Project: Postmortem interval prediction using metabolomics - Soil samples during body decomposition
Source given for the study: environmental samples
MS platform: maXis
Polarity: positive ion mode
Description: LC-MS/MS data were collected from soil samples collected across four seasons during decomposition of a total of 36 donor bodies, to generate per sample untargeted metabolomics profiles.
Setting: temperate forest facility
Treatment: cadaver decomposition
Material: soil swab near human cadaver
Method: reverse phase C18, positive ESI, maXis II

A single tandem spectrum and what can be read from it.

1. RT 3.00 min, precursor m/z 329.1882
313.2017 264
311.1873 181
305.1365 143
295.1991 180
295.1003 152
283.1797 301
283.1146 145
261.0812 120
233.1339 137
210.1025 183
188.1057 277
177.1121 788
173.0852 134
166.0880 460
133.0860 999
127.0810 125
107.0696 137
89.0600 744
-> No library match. No confident formula. Precursor loses H2S to 295.1991. Small ions: 107.0696 C4H11O3+, 89.0600 C4H9O2+. Possible markers: 89.0600 (polyethylene glycol unit).
